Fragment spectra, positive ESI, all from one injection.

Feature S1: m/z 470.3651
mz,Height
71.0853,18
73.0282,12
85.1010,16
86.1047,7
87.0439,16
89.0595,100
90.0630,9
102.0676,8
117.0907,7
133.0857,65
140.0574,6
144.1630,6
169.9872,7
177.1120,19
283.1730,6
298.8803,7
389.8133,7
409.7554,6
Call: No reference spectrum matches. Formula: undetermined. By mass alone: 117.0907 C6H13O2+, 89.0595 C4H9O2+, 87.0439 C4H7O2+, 85.1010 C6H13+, 73.0282 C3H5O2+, 71.0853 C5H11+. Eluted at 13.8 min. Energy setting: 35.

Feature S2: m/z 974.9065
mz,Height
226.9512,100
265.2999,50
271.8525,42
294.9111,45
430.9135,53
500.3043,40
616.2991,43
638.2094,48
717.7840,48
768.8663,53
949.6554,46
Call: Tentative composition C62H120NO6+. A better scan would help confirm this. Much of the strong signal is not assigned to this ion. Eluted at 13.8 min. Energy setting: 35.

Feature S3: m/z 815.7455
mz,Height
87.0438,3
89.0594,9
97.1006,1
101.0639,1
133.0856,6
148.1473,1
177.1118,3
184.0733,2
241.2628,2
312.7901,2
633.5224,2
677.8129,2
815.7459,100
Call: Tentative composition C51H100NaO5+. Eluted at 13.7 min. Energy setting: 35.
Annotated peaks: m/z 87.0438 C4H7O2+; m/z 97.1006 C7H13+; m/z 815.7459 C51H100NaO5+ precursor

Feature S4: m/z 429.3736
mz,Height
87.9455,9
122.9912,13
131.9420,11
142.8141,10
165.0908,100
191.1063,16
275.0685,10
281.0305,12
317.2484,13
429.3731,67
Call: Tentative composition C29H49O2+. A better scan would help confirm this. Eluted at 13.7 min. Energy setting: 35.
Annotated peaks: m/z 165.0908 C10H13O2+; m/z 191.1063 C12H15O2+; m/z 429.3731 C29H49O2+ precursor

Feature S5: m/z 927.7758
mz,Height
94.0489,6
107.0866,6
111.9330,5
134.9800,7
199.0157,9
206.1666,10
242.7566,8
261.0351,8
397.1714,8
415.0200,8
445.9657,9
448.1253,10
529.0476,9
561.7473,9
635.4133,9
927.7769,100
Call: Tentative composition C57H108KO6+. Another ion of the same compound would help confirm this. Eluted at 13.9 min. Energy setting: 35.

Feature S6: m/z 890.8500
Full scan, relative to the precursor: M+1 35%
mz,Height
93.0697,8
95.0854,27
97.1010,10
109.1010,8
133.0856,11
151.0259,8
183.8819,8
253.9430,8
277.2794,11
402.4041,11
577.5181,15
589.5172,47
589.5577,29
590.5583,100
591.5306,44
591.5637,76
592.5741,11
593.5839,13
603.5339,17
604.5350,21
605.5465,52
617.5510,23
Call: Ion formula C57H112NO5+; adduct and structure open. A better scan would help confirm this. Eluted at 13.6 min. Energy setting: 35.

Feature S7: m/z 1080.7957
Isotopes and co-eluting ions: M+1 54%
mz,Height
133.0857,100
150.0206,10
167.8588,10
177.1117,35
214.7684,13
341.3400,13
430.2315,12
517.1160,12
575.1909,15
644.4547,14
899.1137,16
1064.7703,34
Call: [M+NH4]+ of C54H110O19; a weak lead is CCCCCCCCCCCCCCCCCCOCCOCCOCCOCCOCCOCCOCCOCCOCCOCCOCCOCCOCCOCCOCCOCCOCCOCCO or something close to it. A better scan would help confirm this. Eluted at 13.9 min. Energy setting: 35.
Possible structures for C54H110O19 [M+NH4]+ (probability): CCCCCCCCCCCCCCCCCCOCCOCCOCCOCCOCCOCCOCCOCCOCCOCCOCCOCCOCCOCCOCCOCCOCCOCCO (0.36); other (0.64)
Annotated peaks: m/z 341.3400 C22H45O2+; m/z 644.4547 C31H66NO12+

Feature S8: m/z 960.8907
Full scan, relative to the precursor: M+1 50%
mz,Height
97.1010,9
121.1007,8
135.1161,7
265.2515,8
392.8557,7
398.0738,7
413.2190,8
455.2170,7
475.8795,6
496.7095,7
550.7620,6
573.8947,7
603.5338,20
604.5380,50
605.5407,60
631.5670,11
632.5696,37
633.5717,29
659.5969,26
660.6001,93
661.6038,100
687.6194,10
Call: Ion formula C61H118NO6+; adduct and structure open. Eluted at 13.8 min. Energy setting: 35.

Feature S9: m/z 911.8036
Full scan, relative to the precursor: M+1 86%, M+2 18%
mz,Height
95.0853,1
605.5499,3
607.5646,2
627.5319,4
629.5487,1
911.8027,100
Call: Ion C57H108NaO6+, likely [M+Na]+ of C57H108O6; structure open. Likely class: Glycerolipids. Eluted at 13.8 min. Energy setting: 35.
Annotated peaks: m/z 95.0853 C7H11+; m/z 605.5499 C39H73O4+; m/z 627.5319 C39H72NaO4+; m/z 911.8027 C57H108NaO6+ precursor

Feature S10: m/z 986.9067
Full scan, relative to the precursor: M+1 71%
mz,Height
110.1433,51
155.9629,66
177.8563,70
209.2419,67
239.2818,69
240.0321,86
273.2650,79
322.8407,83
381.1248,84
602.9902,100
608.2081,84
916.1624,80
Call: Tentative composition C63H120NO6+. A better scan would help confirm this. Much of the strong signal is not assigned to this ion. Eluted at 13.8 min. Energy setting: 35.

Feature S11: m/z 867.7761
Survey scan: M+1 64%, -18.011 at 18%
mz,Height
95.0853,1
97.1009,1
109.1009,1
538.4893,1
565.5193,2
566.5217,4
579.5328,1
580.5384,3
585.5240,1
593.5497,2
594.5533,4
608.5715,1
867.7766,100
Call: Tentative composition C55H104NaO5+. Another ion of the same compound would help confirm this. Eluted at 13.6 min. Energy setting: 35.

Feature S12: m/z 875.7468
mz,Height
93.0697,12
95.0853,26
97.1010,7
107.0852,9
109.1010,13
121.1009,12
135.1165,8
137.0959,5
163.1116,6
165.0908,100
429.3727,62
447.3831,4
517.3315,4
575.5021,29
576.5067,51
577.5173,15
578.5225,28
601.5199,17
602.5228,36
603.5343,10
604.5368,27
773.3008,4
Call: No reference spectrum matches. Formula: undetermined. By mass alone: 163.1116 C11H15O+, 137.0959 C9H13O+, 135.1165 C10H15+, 121.1009 C9H13+, 109.1010 C8H13+, 107.0852 C8H11+, 97.1010 C7H13+, 95.0853 C7H11+, 93.0697 C7H9+. Eluted at 13.7 min. Energy setting: 35.

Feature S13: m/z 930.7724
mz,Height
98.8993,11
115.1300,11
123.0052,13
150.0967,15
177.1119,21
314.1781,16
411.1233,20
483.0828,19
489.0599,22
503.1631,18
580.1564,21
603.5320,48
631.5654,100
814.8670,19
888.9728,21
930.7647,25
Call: Ion formula C57H104NO8+; adduct and structure open. A better scan would help confirm this. Eluted at 13.9 min. Energy setting: 35.

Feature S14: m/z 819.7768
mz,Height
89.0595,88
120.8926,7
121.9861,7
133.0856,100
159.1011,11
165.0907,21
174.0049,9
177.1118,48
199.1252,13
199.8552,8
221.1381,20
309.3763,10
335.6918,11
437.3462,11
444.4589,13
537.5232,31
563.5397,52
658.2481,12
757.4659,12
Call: Ion C53H103O5+, likely [M+H]+ of C53H102O5; structure open. A better scan would help confirm this. The spectrum may be mixed. Eluted at 13.7 min. Energy setting: 35.
Annotated peaks: m/z 159.1011 C8H15O3+; m/z 165.0907 C10H13O2+; m/z 537.5232 C35H69O3+; m/z 563.5397 C37H71O3+

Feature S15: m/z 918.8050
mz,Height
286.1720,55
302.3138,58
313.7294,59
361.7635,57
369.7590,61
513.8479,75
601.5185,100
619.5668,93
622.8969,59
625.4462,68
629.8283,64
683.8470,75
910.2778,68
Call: Tentative composition C57H106NO7+. The selected precursor is its M+2 isotope peak. Eluted at 13.9 min. Energy setting: 35.

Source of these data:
Instrument: Obitrap ID-X Tribrid
Study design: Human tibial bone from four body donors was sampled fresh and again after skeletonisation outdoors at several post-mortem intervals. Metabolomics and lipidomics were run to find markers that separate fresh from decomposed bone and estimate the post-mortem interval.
Run type: pooled QC
Method: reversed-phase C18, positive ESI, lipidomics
Sample metadata: material: Bone
Data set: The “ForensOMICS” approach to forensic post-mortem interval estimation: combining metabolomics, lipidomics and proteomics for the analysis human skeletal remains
